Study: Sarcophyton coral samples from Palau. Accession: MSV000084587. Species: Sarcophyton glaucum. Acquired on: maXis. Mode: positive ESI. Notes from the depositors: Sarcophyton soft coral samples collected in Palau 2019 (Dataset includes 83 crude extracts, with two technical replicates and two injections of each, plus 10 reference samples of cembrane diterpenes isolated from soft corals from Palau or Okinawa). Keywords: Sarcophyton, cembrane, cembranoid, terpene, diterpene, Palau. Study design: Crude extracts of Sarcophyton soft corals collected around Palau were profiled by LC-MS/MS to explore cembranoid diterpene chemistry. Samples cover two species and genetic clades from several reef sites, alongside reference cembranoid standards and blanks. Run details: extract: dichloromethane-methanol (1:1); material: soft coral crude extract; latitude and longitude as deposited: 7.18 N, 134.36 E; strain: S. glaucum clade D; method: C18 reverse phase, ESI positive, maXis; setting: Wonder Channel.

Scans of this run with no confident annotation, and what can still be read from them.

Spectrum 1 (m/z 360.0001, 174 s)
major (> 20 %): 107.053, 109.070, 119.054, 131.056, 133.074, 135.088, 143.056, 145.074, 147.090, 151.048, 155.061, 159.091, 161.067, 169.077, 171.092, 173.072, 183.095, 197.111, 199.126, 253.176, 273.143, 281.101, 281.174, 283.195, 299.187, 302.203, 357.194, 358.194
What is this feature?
Small ions: 159.091 C10H11N2+. Commonly read as 159.091 (tryptophan immonium), though other structures fit. No confident formula. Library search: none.

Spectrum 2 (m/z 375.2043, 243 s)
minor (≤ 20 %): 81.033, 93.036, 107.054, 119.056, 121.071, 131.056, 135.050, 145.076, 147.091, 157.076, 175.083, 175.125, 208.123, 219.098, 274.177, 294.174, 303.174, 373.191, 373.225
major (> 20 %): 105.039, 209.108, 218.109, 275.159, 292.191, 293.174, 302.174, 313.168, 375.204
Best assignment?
Small ions: 157.076 C10H9N2+, 145.076 C9H9N2+. No confident formula. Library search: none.

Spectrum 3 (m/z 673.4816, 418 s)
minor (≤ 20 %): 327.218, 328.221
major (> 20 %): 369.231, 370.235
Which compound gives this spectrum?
Tentative formulas, best first: C34H70N2NaO7S+ 0.09. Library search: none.

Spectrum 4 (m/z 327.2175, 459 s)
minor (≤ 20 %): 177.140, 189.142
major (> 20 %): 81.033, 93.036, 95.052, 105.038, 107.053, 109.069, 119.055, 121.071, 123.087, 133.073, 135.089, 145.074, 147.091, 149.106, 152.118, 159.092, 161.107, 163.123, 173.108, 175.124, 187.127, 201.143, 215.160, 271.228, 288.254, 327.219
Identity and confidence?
Small ions: 163.123 C10H15N2+, 159.092 C10H11N2+, 152.118 C8H14N3+, 81.033 C5H5O+. Commonly read as 159.092 (tryptophan immonium), though other structures fit. No confident formula. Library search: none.

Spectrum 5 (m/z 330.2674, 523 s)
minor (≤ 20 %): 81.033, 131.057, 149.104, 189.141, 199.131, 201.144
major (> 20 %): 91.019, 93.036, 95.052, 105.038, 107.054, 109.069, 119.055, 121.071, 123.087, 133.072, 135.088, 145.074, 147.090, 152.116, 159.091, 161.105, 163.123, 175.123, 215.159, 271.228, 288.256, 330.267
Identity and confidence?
Precursor loses C2H2O to 288.256. No confident formula. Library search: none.

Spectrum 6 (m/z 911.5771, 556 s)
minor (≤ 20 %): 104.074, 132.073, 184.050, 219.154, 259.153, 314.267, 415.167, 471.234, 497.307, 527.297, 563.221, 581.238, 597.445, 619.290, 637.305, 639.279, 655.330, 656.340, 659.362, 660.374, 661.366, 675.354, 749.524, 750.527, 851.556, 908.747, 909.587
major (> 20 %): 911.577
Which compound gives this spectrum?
Precursor loses C2H4O2 to 851.556, C6H10O5 to 749.524. No confident formula. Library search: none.

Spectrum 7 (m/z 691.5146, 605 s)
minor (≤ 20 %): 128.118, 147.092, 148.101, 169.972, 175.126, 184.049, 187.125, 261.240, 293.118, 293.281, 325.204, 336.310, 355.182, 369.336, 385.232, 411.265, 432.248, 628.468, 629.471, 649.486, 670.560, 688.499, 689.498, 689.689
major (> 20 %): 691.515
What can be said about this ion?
Small ions: 147.092 C9H11N2+, 128.118 C6H14N3+. No confident formula. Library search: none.

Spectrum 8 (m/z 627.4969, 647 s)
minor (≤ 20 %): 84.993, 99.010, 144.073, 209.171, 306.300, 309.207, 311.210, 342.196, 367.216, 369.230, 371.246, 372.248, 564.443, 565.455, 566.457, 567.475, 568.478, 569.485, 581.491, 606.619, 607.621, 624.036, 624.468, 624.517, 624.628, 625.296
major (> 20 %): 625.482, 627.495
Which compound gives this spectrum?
Best ion formula, uncertain: C38H68NaO5+.

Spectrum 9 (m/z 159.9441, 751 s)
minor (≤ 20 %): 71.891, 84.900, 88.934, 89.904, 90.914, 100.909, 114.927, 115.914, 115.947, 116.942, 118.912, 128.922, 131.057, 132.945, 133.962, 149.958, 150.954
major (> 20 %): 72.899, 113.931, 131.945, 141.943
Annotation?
Reads as inorganic or metal-containing ion.
